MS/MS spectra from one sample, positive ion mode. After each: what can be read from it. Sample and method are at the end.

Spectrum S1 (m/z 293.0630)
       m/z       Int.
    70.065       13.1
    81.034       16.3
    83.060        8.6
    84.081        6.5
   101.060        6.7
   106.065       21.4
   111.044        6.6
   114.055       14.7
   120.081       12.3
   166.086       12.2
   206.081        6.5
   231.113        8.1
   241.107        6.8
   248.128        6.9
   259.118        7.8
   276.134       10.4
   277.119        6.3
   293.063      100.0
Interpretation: By mass alone: 114.055 C5H8NO2+, 111.044 C6H7O2+, 106.065 C7H8N+, 101.060 C5H9O2+, 84.081 C5H10N+, 83.060 C4H7N2+, 81.034 C5H5O+, 70.065 C4H8N+. Possible markers: 84.081 (lysine or pipecolate immonium), 70.065 (proline immonium). It comes off at 0.9 min.

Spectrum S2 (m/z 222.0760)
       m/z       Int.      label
    55.055        8.0    C4H7+
    99.044       11.7  C5H7O2+
   101.060       13.5  C5H9O2+
   109.029       10.6  C6H5O2+
   113.964        9.0
   120.081      100.0 C8H10N+ phenylalanine immonium
   122.060        9.9  C7H8NO+
   122.097        9.3 C8H12N+ loss of C3O4
   134.060       12.5 C8H8NO+ loss of C3H4O3
   148.076       12.7 C9H10NO+ loss of C2H2O3
   155.975       14.8
   166.086       66.7 C9H12NO2+ from *NC(Cc1ccccc1)C(=O)O
   176.071       15.2 C10H10NO2+ loss of CH2O2
   177.103       21.6
   177.957        7.3
   194.082        7.1 C10H12NO3+ loss of CO
   200.973       12.1
   222.076       27.6 precursor
Interpretation: Likely 2-(oxaldehydoylamino)-3-phenylpropanoic acid, O=CC(=O)NC(Cc1ccccc1)C(=O)O (C11H11NO4, [M+H]+). Class: Carboxylic acids and derivatives. It comes off at 0.9 min.
Chance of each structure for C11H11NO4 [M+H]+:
- 2-(oxaldehydoylamino)-3-phenylpropanoic acid, O=CC(=O)NC(Cc1ccccc1)C(=O)O (0.71)
- not listed (0.29)

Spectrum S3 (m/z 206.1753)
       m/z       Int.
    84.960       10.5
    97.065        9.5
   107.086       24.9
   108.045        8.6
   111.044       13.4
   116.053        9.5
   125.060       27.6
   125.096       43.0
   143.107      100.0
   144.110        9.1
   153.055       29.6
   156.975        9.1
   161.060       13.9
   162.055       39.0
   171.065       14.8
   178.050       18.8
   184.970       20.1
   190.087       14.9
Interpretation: Likely formula C10H20O3 ([M+NH4]+, ion C10H24NO3+). It comes off at 0.9 min.

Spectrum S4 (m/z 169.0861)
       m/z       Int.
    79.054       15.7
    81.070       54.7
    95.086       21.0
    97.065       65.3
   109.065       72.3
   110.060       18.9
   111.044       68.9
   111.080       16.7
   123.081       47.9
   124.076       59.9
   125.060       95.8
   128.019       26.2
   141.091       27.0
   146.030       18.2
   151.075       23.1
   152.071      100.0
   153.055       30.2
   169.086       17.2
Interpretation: Mass differences fit H2O to 151.075, CO to 141.091, CH2O2 to 123.081, C2H4O2 to 109.065. By mass alone: 153.055 C8H9O3+, 141.091 C8H13O2+, 125.060 C7H9O2+, 124.076 C7H10NO+, 123.081 C8H11O+, 111.080 C7H11O+, 111.044 C6H7O2+, 110.060 C6H8NO+, 109.065 C7H9O+, 97.065 C6H9O+, 95.086 C7H11+, 81.070 C6H9+, 79.054 C6H7+. It comes off at 0.9 min.

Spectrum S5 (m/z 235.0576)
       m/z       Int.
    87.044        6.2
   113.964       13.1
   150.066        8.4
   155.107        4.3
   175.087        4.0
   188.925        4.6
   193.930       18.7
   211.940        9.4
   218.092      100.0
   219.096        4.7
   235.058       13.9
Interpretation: Reads as inorganic or metal-containing ion. This scan alone may not settle the call. It comes off at 0.9 min.

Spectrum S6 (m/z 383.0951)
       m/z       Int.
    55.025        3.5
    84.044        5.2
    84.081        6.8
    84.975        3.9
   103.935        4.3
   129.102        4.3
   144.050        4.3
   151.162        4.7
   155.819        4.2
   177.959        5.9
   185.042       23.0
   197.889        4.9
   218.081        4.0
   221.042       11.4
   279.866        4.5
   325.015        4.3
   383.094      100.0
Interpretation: Mass differences fit C6H10O5 to 221.042. By mass alone: 129.102 C6H13N2O+, 84.081 C5H10N+, 84.044 C4H6NO+. Possible markers: 84.081 (lysine or pipecolate immonium), 84.044 (glutamate or glutamine fragment). It comes off at 0.9 min.

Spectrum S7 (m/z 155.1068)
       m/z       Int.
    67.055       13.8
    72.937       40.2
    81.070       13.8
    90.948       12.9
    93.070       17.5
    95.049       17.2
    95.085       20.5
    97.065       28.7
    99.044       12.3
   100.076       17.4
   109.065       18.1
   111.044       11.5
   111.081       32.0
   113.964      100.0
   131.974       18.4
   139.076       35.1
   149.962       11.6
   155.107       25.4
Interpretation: Mass differences fit C2H6O to 109.065, C4H8 to 99.044, C2H4O2 to 95.085. By mass alone: 139.076 C8H11O2+, 111.081 C7H11O+, 111.044 C6H7O2+, 109.065 C7H9O+, 100.076 C5H10NO+, 99.044 C5H7O2+, 97.065 C6H9O+, 95.085 C7H11+, 95.049 C6H7O+, 93.070 C7H9+, 81.070 C6H9+, 67.055 C5H7+. It comes off at 1.0 min.

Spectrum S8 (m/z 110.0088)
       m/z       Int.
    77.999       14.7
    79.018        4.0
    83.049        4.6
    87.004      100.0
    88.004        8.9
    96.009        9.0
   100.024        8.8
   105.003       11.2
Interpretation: Reads as magnesium adduct ion (MgC3H4NO2+). It comes off at 1.0 min.

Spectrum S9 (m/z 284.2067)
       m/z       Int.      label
    55.055        9.0    C4H7+
    70.065        5.0
    83.060       24.5
    89.060       83.0  C4H9O2+
   101.060        9.2  C5H9O2+
   133.086       66.2 C6H13O3+
   134.090        4.1
   151.097        4.8 C6H15O4+
   160.076        5.2
   177.112       10.6
   183.113       19.2
   184.117        7.0
   239.149      100.0 C10H23O6+ loss of C2H7N
   240.152       13.7
Interpretation: [M+NH4]+ of C12H26O6; best candidate, uncertain: 3,6,9,12,15-Pentaoxaheptadecan-1-ol, CCOCCOCCOCCOCCOCCO. Class: Organooxygen compounds. It comes off at 1.0 min.
Chance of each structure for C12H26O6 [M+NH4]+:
- 3,6,9,12,15-Pentaoxaheptadecan-1-ol, CCOCCOCCOCCOCCOCCO (0.52)
- not listed (0.48)

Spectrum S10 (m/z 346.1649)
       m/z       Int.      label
    55.055        4.9    C4H7+
    72.081        5.2  C4H10N+
    86.096        2.4  C5H12N+
   101.060        7.6  C5H9O2+
   118.086        3.9 C5H12NO2+
   151.075        7.8 C9H11O2+
   167.082       14.6
   183.113        3.4
   185.084        3.9 C12H11NO+•
   186.092        8.4 C12H12NO+
   201.124        2.4
   246.112       14.9 C14H16NO3+
   247.116        3.0
   258.112        2.7 C15H16NO3+ loss of C4H8O2
   284.128        4.1 C17H18NO3+ loss of C2H6O2
   285.136       25.8 C17H19NO3+•
   286.140        6.9
   346.165      100.0 precursor
Interpretation: Best ion formula, uncertain: C19H24NO5+. This scan alone may not settle the call. It comes off at 1.0 min.

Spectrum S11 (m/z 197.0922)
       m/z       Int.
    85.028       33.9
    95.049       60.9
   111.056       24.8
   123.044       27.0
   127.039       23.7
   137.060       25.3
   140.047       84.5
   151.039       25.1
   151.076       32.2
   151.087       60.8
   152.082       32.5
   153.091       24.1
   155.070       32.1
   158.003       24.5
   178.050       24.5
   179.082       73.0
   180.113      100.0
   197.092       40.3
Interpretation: Mass differences fit H2O to 179.082, CH2O2 to 151.087. By mass alone: 155.070 C8H11O3+, 153.091 C9H13O2+, 152.082 C7H10N3O+, 151.087 C8H11N2O+, 151.076 C9H11O2+, 137.060 C8H9O2+, 127.039 C6H7O3+, 123.044 C7H7O2+, 111.056 C5H7N2O+, 95.049 C6H7O+, 85.028 C4H5O2+. It comes off at 1.0 min.

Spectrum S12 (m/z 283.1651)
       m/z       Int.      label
    55.055        4.2    C4H7+
    83.060       14.7  C4H7N2+
    84.064        0.9
    89.060        6.5
   101.060        7.4  C5H9O2+
   133.086        5.1
   183.113       21.1 C9H15N2O2+
   184.117        1.8
   239.149        7.1
   283.165      100.0 precursor
Interpretation: Best ion formula, uncertain: C14H23N2O4+. Another ion of the same compound would help confirm this. It comes off at 1.0 min.

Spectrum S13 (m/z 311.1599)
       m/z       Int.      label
    55.055       11.6    C4H7+
    70.065        5.1   C4H8N+
    81.034        2.6   C5H5O+
    83.049        6.0   C5H7O+
    93.045        2.7  C5H5N2+
   101.060       27.7  C5H9O2+
   111.055       50.0 C5H7N2O+
   118.086        7.4 C5H12NO2+
   193.097        2.4 C10H13N2O2+
   195.065        3.8 C10H11O4+
   195.113        3.7 C10H15N2O2+
   211.108       60.4 C10H15N2O3+
   212.111        6.0
   213.123        2.7 C10H17N2O3+ loss of C5H6O2
   311.160      100.0 precursor
Interpretation: Best ion formula, uncertain: C15H23N2O5+. This scan alone may not settle the call. It comes off at 1.0 min.

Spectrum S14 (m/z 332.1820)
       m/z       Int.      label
    72.081       35.1  C4H10N+
    84.044        7.0  C4H6NO+
    86.096       71.9  C5H12N+
   102.055       14.5 C4H8NO2+
   118.086        8.6 C5H12NO2+
   123.044        7.2  C7H7O2+
   132.102       30.1 C6H14NO2+
   149.060       27.1  C9H9O2+
   155.082       16.1 C7H11N2O2+
   169.097        7.3 C8H13N2O2+
   173.092       27.4 C7H13N2O3+
   187.108      100.0 C8H15N2O3+
   188.111        7.7
   199.181       14.0 C11H23N2O+
   201.088       16.4 C8H13N2O4+
   215.103       20.3 C9H15N2O4+
   227.176        7.4 C12H23N2O2+
   332.186       13.8
Interpretation: [M+H]+ of C14H25N3O6; a weak lead is Asp-Val-Val, CC(C)C(NC(=O)C(NC(=O)C(N)CC(=O)O)C(C)C)C(=O)O or something close to it. Class: Polypeptides. It comes off at 1.0 min.
Chance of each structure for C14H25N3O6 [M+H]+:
- Asp-Val-Val, CC(C)C(NC(=O)C(NC(=O)C(N)CC(=O)O)C(C)C)C(=O)O (0.59)
- not listed (0.41)

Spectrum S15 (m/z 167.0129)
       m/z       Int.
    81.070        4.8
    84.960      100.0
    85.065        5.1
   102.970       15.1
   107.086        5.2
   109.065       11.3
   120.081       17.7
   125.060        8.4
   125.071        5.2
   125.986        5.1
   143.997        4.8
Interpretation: Reads as calcium adduct ion (CaC5H7N2O2+). It comes off at 1.0 min.

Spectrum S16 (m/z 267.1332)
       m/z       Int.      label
    55.055       19.9    C4H7+
    70.065       15.1   C4H8N+
    74.060       49.8  C3H8NO+
    91.889        9.5
   101.060       26.4  C5H9O2+
   120.081       10.5  C8H10N+
   126.055       10.1 C6H8NO2+
   151.087        9.9 C8H11N2O+
   166.086       37.3 C9H12NO2+
   167.081       59.2 C8H11N2O2+
   169.097       13.3 C8H13N2O2+ loss of C5H6O2
   209.129       10.2 C11H17N2O2+ loss of C2H2O2
   221.129       10.8 C12H17N2O2+ loss of CH2O2
   222.076       12.2 C11H12NO4+ loss of C2H7N
   250.108       11.5 C13H16NO4+ loss of NH3
   250.119       11.5
   251.090        9.0
   267.134      100.0 precursor
Interpretation: Likely formula C13H18N2O4 ([M+H]+, ion C13H19N2O4+). This scan alone may not settle the call. It comes off at 1.0 min.

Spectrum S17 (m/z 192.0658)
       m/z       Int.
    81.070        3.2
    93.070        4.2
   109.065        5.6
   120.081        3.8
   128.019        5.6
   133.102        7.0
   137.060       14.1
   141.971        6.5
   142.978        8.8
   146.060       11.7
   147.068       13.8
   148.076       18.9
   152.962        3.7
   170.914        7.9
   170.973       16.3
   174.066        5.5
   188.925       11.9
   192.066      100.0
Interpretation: Best ion formula, uncertain: C10H10NO3+. This scan alone may not settle the call. It comes off at 1.0 min.

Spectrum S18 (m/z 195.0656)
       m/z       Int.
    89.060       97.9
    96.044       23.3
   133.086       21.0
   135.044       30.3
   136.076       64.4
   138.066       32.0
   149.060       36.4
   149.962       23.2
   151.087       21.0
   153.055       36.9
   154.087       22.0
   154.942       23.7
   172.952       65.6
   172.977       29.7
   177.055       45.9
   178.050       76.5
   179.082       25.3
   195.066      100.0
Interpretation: Mass differences fit H2O to 177.055, C2H2O to 153.055, CH2O2 to 149.060, C2H4O2 to 135.044. By mass alone: 153.055 C8H9O3+, 138.066 C6H8N3O+, 133.086 C6H13O3+, 89.060 C4H9O2+. Possible markers: 133.086 (polyethylene glycol unit), 89.060 (polyethylene glycol unit). It comes off at 1.0 min.

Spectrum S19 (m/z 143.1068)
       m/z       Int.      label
    55.055       15.7 C4H7+ loss of C4H8O2
    57.070       13.8 C4H9+ loss of C4H6O2
    69.034        8.9 C4H5O+ loss of C4H10O
    71.049      100.0 C4H7O+ loss of C4H8O
    73.065       15.1 C4H9O+ loss of C4H6O
    81.070        5.8 C6H9+ loss of C2H6O2
    83.049        8.7 C5H7O+ loss of C3H8O
    83.086       11.9 C6H11+ loss of C2H4O2
    84.960       68.2
    85.065       51.8 C5H9O+ loss of C3H6O
    97.101       26.3 C7H13+ loss of CH2O2
   100.112        8.8
   102.970       10.3
   107.086       59.0 C8H11+ loss of 2 H2O
   120.024       16.3
   122.019        7.9
   125.096       40.5 C8H13O+ loss of H2O
   143.107       19.7 precursor
Interpretation: Likely formula C8H14O2 ([M+H]+, ion C8H15O2+). It comes off at 1.1 min.

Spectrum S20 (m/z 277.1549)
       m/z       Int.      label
    70.065       31.1   C4H8N+
    80.050       20.3   C5H6N+
    81.034       17.1   C5H5O+
    83.049        6.6   C5H7O+
    84.045        7.8  C4H6NO+
    84.081        8.4  C5H10N+
    86.096        6.8  C5H12N+
    87.044        7.6  C4H7O2+
   100.076        6.7 C5H10NO+
   101.060        7.6  C5H9O2+
   114.055       37.5 C5H8NO2+
   116.071       22.1 C5H10NO2+
   149.024        9.4  C8H5O3+
   208.990       11.9
   217.072        8.2
   255.288        5.5
   260.126        6.6
   277.155      100.0 precursor
Interpretation: [M]+ of C15H21N2O3; best candidate, uncertain: O=C(O)C1CCCN1C(=O)CCCC[n+]1ccccc1. Class: Carboxylic acids and derivatives. It comes off at 1.1 min.
Chance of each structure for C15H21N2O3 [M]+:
- O=C(O)C1CCCN1C(=O)CCCC[n+]1ccccc1 (0.62)
- not listed (0.38)

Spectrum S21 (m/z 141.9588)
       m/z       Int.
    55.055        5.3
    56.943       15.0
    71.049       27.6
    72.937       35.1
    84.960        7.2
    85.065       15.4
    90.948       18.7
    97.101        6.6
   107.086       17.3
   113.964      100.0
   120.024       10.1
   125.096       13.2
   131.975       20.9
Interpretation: Reads as iron adduct ion (FeC3H4NO2+). It comes off at 1.1 min.

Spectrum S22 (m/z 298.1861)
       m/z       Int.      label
    55.055       32.6    C4H7+
    70.066       49.9   C4H8N+
    83.049       38.8   C5H7O+
    86.097       71.3  C5H12N+
    87.044       78.2  C4H7O2+
    89.060       76.4  C4H9O2+
   101.060       79.5  C5H9O2+
   103.039       95.5  C4H7O3+
   104.107       32.0 C5H14NO+
   112.076       33.5 C6H10NO+
   118.086       37.6 C5H12NO2+
   130.087       35.0 C6H12NO2+
   133.086      100.0 C6H13O3+
   136.995       31.2
   199.087       54.3
   212.128       34.7 C11H18NO3+ loss of CH10O4
   229.155       32.2
   253.128       80.6 C10H21O7+ loss of C2H7N
Interpretation: Best ion formula, uncertain: C12H28NO7+. It comes off at 1.1 min.

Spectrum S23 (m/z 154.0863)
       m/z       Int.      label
    67.055       11.9 C5H7+ loss of C3H5NO2
    72.937       32.8
    81.070       14.9 C6H9+ loss of C2H3NO2
    87.044       12.0 C4H7O2+ loss of C4H5N
    93.070       11.4 C7H9+ loss of CH3NO2
    94.065       28.6 C6H8N+ loss of C2H4O2
    95.049       22.8 C6H7O+ loss of C2H5NO
    95.086       16.8 C7H11+ loss of CHNO2
    97.065       23.4 C6H9O+ loss of C2H3NO
    99.044       11.1 C5H7O2+ loss of C3H5N
   109.065       18.4 C7H9O+ loss of CH3NO
   112.076       43.3 C6H10NO+ loss of C2H2O
   113.060       13.9 C6H9O2+ loss of C2H3N
   113.964      100.0
   131.975       21.8
   137.060       12.4 C8H9O2+ loss of NH3
   149.962       14.2
   154.086       26.0 precursor
Interpretation: Best ion formula, uncertain: C8H12NO2+. It comes off at 1.1 min.

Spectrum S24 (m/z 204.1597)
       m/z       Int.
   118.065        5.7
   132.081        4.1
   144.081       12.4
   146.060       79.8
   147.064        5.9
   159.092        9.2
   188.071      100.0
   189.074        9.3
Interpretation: The ion is C10H22NO3+. This scan alone may not settle the call. Much of the strong signal is not assigned to this ion. It comes off at 1.1 min.

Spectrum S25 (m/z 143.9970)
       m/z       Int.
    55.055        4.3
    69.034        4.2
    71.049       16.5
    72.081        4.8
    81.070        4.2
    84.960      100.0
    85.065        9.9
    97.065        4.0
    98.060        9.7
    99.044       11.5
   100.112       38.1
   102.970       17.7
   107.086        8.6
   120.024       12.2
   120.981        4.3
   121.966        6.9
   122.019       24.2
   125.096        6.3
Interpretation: Not annotated. It comes off at 1.1 min.
